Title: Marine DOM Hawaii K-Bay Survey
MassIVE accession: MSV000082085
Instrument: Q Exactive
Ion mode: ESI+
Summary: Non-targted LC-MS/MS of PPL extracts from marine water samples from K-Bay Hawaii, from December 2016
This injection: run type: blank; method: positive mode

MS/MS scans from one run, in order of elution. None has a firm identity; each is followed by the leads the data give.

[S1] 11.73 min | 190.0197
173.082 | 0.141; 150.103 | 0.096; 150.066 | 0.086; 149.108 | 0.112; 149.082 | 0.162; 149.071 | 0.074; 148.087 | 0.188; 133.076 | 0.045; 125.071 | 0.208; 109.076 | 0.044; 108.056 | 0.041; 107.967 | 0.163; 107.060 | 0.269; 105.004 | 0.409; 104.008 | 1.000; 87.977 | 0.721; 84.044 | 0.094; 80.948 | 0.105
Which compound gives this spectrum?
No confident formula. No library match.

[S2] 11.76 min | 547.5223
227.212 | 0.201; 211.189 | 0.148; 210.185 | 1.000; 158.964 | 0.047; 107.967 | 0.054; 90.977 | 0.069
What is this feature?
Candidate ion formulas, none certain: C35H67N2O2+, score 0.52. If C35H67N2O2+: peaks explained: 227.212 C13H27N2O+, 210.185 C13H24NO+. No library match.

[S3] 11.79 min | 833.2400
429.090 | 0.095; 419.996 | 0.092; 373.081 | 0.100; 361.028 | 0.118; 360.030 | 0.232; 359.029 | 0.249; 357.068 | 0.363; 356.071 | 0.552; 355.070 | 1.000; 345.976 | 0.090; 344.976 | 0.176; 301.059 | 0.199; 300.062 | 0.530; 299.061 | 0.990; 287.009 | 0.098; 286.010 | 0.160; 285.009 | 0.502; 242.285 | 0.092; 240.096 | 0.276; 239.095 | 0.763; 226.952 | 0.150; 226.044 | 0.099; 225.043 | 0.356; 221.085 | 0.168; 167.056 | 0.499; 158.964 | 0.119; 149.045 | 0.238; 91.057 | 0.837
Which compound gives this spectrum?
Reads as siloxane background ion.

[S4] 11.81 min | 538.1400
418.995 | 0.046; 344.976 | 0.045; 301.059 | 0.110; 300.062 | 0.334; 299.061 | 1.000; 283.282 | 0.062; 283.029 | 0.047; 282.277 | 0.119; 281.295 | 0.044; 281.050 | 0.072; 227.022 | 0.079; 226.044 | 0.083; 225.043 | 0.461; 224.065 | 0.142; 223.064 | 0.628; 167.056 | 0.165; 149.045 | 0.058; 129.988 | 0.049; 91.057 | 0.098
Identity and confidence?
Reads as siloxane background ion.

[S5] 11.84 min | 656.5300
453.167 | 0.122; 385.179 | 0.383; 226.952 | 0.318; 216.922 | 0.269; 177.112 | 0.196; 158.964 | 0.198; 134.089 | 0.053; 133.086 | 0.498; 117.091 | 0.048 (C6H13O2+); 97.102 | 0.049 (C7H13+); 91.057 | 0.065; 90.977 | 0.257; 89.060 | 1.000; 87.044 | 0.200 (C4H7O2+); 85.101 | 0.177 (C6H13+); 80.948 | 0.140
Which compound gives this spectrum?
C34H74NO10+; most likely C34H70O10 as [M+NH4]+. No structure assigned. This scan alone may not settle the call.
Structure candidates for C34H70O10 [M+NH4]+, most likely first: CCCCCCCCCCCCCCCCOCCOCCOCCOCCOCCOCCOCCOCCOCCO: 46% | CCCCCCCCCCCCCCCCC(O)COCCOCCOCCOCCOCCOCCOCCOCCO: 3% | none of these: 51%

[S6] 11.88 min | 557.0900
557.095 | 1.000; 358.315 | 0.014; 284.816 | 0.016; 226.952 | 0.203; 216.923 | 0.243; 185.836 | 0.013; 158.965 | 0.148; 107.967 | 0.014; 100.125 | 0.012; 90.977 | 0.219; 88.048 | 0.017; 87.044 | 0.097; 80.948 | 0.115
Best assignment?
Reads as inorganic or metal-containing ion.

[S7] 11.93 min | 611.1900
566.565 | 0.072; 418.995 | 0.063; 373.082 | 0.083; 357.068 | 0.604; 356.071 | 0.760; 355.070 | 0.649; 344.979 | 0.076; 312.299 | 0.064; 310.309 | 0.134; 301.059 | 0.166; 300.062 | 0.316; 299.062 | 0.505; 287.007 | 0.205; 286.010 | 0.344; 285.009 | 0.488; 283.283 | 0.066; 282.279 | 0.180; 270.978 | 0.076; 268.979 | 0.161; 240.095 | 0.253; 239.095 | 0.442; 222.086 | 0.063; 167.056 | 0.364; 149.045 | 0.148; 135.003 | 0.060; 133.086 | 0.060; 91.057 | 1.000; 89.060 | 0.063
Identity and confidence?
No confident formula. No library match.

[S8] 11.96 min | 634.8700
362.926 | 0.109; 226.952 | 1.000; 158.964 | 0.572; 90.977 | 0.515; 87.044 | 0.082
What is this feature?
Reads as inorganic or metal-containing ion.

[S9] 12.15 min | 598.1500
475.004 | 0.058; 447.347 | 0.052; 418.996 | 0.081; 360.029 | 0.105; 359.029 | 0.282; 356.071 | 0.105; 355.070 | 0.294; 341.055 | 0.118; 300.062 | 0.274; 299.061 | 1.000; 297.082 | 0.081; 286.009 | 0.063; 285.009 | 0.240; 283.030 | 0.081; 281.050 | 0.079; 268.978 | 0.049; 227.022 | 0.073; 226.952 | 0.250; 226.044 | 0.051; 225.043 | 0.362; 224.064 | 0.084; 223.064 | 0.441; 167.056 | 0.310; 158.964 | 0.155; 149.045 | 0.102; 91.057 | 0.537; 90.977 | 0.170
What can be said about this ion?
Reads as siloxane background ion.

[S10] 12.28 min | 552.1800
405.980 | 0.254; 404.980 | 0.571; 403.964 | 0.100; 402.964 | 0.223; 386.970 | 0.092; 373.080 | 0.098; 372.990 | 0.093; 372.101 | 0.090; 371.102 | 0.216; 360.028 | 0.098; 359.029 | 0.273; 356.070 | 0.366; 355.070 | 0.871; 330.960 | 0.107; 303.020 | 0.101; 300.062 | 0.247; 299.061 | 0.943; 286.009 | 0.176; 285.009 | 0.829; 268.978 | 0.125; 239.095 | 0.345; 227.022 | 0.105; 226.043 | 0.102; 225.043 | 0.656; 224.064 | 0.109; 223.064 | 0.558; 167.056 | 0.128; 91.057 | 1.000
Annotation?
Reads as siloxane background ion.

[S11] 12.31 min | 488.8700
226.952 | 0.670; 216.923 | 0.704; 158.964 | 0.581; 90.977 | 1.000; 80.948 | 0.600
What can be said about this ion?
Reads as inorganic or metal-containing ion.

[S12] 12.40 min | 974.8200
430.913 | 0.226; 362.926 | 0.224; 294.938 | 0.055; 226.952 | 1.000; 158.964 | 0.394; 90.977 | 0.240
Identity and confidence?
Reads as salt cluster ion (C14H10O24F6Na13+).

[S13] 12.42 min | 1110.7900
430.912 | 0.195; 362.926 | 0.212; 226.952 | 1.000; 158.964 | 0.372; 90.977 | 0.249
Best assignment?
Reads as salt cluster ion (C16H12O28F6Na15+).

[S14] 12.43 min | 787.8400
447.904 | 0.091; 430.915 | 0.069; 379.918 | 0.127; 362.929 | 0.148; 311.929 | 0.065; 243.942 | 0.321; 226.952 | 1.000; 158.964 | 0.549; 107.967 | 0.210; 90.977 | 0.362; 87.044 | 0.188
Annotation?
Reads as salt cluster ion (C10H10NO23Na12+).

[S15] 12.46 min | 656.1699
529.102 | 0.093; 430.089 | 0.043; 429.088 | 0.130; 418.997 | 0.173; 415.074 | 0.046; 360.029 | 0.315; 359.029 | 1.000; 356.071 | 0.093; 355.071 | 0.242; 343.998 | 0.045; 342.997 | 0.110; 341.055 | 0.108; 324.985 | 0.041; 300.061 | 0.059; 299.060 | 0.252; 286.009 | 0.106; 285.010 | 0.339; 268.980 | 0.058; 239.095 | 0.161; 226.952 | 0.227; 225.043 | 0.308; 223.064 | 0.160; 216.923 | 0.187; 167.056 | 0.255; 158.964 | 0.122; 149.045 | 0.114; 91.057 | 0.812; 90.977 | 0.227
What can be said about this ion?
Reads as siloxane background ion.

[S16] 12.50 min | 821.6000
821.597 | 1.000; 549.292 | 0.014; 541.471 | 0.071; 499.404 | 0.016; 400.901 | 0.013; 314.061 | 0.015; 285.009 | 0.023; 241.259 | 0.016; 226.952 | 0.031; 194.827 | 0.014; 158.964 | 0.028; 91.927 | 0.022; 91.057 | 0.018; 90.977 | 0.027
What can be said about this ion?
Best ion formula, uncertain: C42H86NaO13+. Another ion of the same compound would help confirm this.

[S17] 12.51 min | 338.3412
338.341 | 1.000 (C22H44NO+ precursor); 322.319 | 0.163; 321.315 | 0.402 (C22H41O+ loss of NH3); 304.307 | 0.098; 303.304 | 0.328 (C22H39+ loss of H2O + NH3); 163.148 | 0.120 (C12H19+); 149.132 | 0.229 (C11H17+); 135.117 | 0.387 (C10H15+); 135.003 | 0.103; 128.107 | 0.124 (C7H14NO+); 125.132 | 0.089 (C9H17+); 125.096 | 0.121 (C8H13O+); 123.117 | 0.179 (C9H15+); 121.101 | 0.278 (C9H13+); 114.091 | 0.196 (C6H12NO+); 111.117 | 0.346 (C8H15+); 111.080 | 0.224 (C7H11O+); 109.101 | 0.322 (C8H13+); 107.086 | 0.170 (C8H11+); 100.076 | 0.211 (C5H10NO+); 97.101 | 0.629 (C7H13+); 97.065 | 0.168 (C6H9O+); 95.086 | 0.459 (C7H11+); 93.070 | 0.163 (C7H9+); 86.060 | 0.112 (C4H8NO+); 85.101 | 0.177 (C6H13+); 83.086 | 0.671 (C6H11+); 81.070 | 0.343 (C6H9+)
What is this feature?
C22H44NO+; most likely C22H43NO as [M+H]+. No structure assigned. Likely class: Fatty Acyls.

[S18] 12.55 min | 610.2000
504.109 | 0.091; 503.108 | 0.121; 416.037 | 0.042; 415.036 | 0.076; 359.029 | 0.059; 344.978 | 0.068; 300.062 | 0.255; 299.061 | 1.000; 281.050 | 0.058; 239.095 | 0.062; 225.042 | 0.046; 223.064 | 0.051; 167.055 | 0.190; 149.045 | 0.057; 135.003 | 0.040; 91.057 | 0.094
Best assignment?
Reads as siloxane background ion.

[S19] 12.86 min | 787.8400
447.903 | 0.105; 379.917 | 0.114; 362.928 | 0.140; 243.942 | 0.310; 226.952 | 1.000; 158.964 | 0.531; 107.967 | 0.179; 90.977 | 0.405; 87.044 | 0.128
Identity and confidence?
Reads as salt cluster ion (C10H10NO23Na12+).
